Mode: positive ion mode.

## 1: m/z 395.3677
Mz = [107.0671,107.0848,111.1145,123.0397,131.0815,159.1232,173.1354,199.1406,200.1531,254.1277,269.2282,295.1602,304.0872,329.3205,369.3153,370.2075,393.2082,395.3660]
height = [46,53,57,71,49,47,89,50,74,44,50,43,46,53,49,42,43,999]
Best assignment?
Tentative composition C29H47+. A better scan would help confirm this. It comes off at 7.1 min.

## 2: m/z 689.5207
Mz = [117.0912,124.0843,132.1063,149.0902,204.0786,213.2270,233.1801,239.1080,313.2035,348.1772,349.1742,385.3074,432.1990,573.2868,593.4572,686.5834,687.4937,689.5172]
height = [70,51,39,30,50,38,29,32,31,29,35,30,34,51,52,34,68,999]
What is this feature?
Tentative composition C36H74NaO10+. This ion alone may not settle the call. It comes off at 8.3 min.

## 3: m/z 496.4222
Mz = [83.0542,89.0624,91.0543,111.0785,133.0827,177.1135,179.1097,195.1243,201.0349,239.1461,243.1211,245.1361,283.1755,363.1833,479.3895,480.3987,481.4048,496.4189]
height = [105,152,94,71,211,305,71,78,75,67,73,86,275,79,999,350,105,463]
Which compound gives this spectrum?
Tentative composition C26H58NO7+. It comes off at 7.2 min.

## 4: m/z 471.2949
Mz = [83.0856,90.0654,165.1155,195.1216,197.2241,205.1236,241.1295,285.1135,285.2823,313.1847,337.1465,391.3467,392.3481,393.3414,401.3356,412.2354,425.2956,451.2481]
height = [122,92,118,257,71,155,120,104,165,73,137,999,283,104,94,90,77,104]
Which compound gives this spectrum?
Tentative composition C22H47O8S+. A better scan would help confirm this. Some main peaks are unassigned, so the spectrum may be mixed. It comes off at 6.8 min.

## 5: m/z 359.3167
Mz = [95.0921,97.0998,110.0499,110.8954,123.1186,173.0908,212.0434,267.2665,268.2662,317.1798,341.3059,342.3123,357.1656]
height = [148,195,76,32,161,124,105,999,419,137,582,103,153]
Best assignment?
A weak lead: MG 18:0, C21H42O4, [M+H]+. A better scan would help confirm this. Confidence 0.58. It comes off at 7.7 min.
Peak formulas, by exact mass: 267.2665 C18H35O+ (loss of C3H8O3) | 341.3059 C21H41O3+ (loss of H2O)

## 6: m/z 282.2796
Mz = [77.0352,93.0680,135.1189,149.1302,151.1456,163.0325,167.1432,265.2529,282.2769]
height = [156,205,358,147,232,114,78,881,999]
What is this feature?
Ion formula C18H36NO+; adduct and structure open. It comes off at 7.2 min.

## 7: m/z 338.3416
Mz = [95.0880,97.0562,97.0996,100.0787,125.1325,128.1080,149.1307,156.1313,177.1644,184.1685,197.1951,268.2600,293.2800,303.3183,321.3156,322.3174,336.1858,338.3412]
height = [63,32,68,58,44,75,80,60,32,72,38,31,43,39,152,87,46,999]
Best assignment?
Probably FA 22:1 amide, C22H43NO, as [M+H]+. It comes off at 8.3 min.

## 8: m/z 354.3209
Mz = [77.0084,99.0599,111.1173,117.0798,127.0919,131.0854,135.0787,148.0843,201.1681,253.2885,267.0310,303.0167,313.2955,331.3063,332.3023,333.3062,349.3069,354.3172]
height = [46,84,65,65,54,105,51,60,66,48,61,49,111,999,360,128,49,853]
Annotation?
Low-mass fragments fit 131.0854 C10H11+, 111.1173 C8H15+. No confident formula. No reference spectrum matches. It comes off at 8.0 min.

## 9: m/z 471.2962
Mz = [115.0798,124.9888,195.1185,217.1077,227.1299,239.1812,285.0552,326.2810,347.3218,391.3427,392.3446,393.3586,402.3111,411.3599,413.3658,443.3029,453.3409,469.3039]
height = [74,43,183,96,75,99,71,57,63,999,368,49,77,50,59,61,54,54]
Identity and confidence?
[M+H]+ of C22H46O8S; a weak lead is CCCCCCCCCCCCCCOCCOCCOCCOCCOS(=O)(=O)O or something close to it. A better scan would help confirm this. Confidence 0.64. It comes off at 6.8 min.
Structure candidates for C22H46O8S [M+H]+, most likely first: CCCCCCCCCCCCCCOCCOCCOCCOCCOS(=O)(=O)O (64%) | not listed (36%)
Peak formulas, by exact mass: 195.1185 C12H19S+ | 217.1077 C10H17O5+ | 239.1812 C15H27S+ | 391.3427 C22H47O5+ (loss of SO3)

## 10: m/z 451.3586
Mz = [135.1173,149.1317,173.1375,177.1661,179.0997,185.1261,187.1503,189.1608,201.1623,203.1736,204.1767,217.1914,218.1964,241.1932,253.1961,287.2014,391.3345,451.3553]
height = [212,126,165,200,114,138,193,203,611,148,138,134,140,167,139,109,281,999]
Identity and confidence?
Tentative composition C31H47O2+. It comes off at 7.9 min.

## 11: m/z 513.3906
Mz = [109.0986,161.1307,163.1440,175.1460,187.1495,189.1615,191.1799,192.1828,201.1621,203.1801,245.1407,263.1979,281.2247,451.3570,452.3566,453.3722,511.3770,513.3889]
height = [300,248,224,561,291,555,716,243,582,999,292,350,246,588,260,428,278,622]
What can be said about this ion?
Tentative composition C33H53O4+. It comes off at 7.9 min.

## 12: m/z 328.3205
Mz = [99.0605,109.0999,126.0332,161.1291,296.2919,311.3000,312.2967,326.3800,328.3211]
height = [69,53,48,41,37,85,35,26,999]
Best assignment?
Ion formula C20H42NO2+; adduct and structure open. It comes off at 7.4 min.

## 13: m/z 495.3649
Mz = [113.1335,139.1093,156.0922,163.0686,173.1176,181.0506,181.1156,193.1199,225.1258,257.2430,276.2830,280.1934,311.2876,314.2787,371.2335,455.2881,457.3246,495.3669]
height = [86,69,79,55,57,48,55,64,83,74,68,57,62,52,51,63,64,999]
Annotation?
Ion formula C27H52NaO6+; adduct and structure open. This ion alone may not settle the call. It comes off at 7.7 min.

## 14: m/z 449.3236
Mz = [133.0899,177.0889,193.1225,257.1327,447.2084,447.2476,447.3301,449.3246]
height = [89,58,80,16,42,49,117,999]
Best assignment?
Tentative composition C25H46NaO5+. This ion alone may not settle the call. It comes off at 8.1 min.

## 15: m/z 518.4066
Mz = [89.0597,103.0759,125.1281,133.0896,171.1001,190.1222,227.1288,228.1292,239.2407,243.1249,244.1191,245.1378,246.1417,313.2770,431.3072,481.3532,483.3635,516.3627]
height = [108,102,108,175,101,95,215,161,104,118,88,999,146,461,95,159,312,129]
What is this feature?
Tentative composition C28H56NO7+. Confidence 0.62. It comes off at 7.7 min.
Peak formulas, by exact mass: 103.0759 C5H11O2+ | 133.0896 C9H11N+• | 171.1001 C9H15O3+ | 190.1222 C12H16NO+ | 227.1288 C12H19O4+ | 244.1191 C11H18NO5+ | 245.1378 C12H21O5+

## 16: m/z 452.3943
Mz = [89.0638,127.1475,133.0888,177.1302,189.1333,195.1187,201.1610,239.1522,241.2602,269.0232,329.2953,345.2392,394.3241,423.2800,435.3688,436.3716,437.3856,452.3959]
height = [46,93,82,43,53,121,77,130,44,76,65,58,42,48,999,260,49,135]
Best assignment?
Ion C24H54NO6+, likely [M+NH4]+ of C24H50O6; structure open. Likely class: Organooxygen compounds. A better scan would help confirm this. Confidence 0.93. It comes off at 7.3 min.
Structure candidates for C24H50O6 [M+NH4]+, most likely first: CCCCCCCCCCCCCCOCCOCCOCCOCCOCCO (47%) | not listed (53%)
Peak formulas, by exact mass: 127.1475 C9H19+ | 435.3688 C24H51O6+ (loss of NH3) | 452.3959 C24H54NO6+ (precursor)

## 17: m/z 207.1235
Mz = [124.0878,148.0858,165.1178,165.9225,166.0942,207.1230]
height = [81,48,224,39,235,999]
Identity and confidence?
Ion formula C10H15N4O+; adduct and structure open. A better scan would help confirm this. It comes off at 8.5 min.

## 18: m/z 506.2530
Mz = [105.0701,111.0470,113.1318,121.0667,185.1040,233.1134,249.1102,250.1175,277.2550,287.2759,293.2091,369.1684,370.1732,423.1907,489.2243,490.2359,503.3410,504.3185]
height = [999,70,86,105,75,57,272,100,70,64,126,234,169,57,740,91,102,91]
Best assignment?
Ion C30H36NO6+, likely [M+NH4]+ of C30H32O6; structure open. Confidence 0.89. It comes off at 6.9 min.
Structure candidates for C30H32O6 [M+NH4]+, most likely first: Cc1ccc(C2OCC(C3OC(c4ccc(C)cc4)OC4COC(c5ccc(C)cc5)OC43)O2)cc1 (22%) | not listed (78%)
Peak formulas, by exact mass: 105.0701 C8H9+ | 113.1318 C8H17+ | 249.1102 C14H17O4+ | 293.2091 C18H29O3+ | 369.1684 C22H25O5+ (loss of C8H11NO) | 370.1732 C29H22+• | 489.2243 C30H33O6+ (loss of NH3)

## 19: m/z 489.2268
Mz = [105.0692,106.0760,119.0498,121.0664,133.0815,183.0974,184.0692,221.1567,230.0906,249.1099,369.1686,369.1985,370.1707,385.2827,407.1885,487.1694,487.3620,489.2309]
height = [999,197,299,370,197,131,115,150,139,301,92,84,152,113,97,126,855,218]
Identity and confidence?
Tentative composition C30H33O6+. This ion alone may not settle the call. Some main peaks are unassigned, so the spectrum may be mixed. It comes off at 6.9 min.

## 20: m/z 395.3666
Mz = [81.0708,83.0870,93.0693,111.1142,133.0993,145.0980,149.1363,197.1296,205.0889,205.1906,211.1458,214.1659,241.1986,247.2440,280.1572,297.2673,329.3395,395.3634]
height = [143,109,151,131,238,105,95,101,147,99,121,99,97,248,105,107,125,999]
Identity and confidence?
Tentative composition C29H47+. It comes off at 8.3 min.

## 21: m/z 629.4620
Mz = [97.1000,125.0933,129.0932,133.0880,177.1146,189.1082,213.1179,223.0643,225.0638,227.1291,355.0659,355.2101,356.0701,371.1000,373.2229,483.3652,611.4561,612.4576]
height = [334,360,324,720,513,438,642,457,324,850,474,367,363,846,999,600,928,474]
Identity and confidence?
Tentative composition C35H65O9+. A better scan would help confirm this. Some main peaks are unassigned, so the spectrum may be mixed. It comes off at 8.0 min.

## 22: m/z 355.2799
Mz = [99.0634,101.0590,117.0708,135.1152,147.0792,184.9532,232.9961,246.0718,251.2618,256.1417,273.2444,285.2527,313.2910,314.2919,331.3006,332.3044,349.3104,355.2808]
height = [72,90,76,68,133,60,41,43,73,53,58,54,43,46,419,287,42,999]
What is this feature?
Tentative composition C19H40NaO4+. This ion alone may not settle the call. It comes off at 7.0 min.

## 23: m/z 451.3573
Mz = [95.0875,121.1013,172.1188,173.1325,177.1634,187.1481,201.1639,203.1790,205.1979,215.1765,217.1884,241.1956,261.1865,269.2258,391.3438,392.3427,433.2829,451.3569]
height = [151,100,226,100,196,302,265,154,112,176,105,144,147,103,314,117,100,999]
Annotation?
Ion formula C31H47O2+; adduct and structure open. It comes off at 7.9 min.

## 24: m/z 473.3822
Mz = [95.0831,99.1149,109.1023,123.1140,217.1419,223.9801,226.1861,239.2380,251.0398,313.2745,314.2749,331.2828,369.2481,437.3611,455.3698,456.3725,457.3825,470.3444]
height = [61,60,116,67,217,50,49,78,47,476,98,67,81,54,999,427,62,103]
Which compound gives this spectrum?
Tentative composition C27H53O6+. It comes off at 7.7 min.
Peak formulas, by exact mass: 109.1023 C8H13+ | 217.1419 C11H21O4+ | 239.2380 C16H31O+ | 313.2745 C19H37O3+ (loss of C8H16O3) | 331.2828 C19H39O4+ (loss of C8H14O2) | 437.3611 C27H49O4+ (loss of 2 H2O) | 455.3698 C27H51O5+ (loss of H2O)

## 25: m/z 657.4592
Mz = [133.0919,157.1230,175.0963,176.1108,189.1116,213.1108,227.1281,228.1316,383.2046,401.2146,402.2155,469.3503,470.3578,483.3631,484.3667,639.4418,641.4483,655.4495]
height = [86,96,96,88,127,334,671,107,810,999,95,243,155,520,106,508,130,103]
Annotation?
Tentative composition C36H65O10+. It comes off at 8.0 min.
Peak formulas, by exact mass: 157.1230 C9H17O2+ | 175.0963 C8H15O4+ | 189.1116 C9H17O4+ | 213.1108 C11H17O4+ | 227.1281 C12H19O4+ | 383.2046 C20H31O7+ | 401.2146 C20H33O8+ | 469.3503 C27H49O6+ (loss of C9H16O4) | 639.4418 C36H63O9+ (loss of H2O)

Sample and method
Organism: Homo sapiens
Acquired on: maXis
Preparation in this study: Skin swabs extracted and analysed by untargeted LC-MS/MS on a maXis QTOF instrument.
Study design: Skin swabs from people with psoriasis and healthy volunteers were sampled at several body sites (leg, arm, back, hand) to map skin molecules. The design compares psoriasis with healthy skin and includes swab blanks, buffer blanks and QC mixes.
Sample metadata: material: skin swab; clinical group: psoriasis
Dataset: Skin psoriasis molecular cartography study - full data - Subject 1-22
Tags: Skin, Psoriasis
Accession: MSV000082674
